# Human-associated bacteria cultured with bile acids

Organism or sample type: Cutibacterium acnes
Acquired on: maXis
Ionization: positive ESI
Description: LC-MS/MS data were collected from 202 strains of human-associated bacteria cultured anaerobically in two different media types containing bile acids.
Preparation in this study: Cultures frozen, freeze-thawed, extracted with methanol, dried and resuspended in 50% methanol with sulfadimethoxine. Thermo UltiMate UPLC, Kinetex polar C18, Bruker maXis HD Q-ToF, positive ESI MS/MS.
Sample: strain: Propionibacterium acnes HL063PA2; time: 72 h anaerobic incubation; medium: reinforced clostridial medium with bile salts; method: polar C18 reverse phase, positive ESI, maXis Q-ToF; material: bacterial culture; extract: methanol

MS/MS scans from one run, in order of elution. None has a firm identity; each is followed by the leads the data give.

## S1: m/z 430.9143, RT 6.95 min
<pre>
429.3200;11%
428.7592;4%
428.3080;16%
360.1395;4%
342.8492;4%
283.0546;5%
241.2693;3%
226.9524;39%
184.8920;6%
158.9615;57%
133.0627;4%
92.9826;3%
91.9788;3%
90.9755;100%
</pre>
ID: Likely salt cluster ion: C6H6O12Na7+. Estimated probability 0.84.

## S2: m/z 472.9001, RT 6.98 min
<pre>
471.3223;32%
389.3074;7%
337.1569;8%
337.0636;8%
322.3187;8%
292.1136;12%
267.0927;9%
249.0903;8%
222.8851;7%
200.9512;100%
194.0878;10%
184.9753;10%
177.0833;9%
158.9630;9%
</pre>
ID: Likely inorganic or metal-containing ion. This scan alone may not settle the call. Estimated probability 0.53.

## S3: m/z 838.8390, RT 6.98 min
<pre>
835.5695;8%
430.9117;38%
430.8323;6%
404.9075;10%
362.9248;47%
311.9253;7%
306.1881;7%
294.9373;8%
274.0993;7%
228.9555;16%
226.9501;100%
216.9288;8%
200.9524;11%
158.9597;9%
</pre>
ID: Likely salt cluster ion: C12H12O24Na13+. This scan alone may not settle the call. Estimated probability 0.70.

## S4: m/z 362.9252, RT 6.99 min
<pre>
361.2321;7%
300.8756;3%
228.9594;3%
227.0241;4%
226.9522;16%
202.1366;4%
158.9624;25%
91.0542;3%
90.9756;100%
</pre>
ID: Likely inorganic or metal-containing ion. Estimated probability 0.80.

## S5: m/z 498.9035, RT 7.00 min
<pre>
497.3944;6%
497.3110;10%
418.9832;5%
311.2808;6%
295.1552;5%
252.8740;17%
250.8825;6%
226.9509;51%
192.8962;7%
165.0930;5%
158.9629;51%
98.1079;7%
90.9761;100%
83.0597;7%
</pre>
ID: Likely salt cluster ion: C7H3O10F6Na6+. Estimated probability 0.96.

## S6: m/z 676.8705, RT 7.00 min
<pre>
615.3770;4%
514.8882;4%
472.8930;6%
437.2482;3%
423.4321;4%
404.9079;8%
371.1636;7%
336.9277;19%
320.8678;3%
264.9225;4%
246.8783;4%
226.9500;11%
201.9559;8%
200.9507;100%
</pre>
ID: Likely inorganic or metal-containing ion. Estimated probability 0.65.

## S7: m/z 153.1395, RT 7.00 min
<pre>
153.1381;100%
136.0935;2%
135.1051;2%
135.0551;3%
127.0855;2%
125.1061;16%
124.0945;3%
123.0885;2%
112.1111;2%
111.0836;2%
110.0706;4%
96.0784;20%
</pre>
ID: Ion formula C9H17N2+; adduct and structure open. This scan alone may not settle the call.

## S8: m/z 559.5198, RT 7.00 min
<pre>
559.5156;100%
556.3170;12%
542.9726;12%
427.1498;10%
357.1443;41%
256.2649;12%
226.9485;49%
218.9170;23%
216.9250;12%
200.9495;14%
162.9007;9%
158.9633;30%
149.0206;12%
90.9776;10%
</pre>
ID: Likely inorganic or metal-containing ion. Estimated probability 0.65.
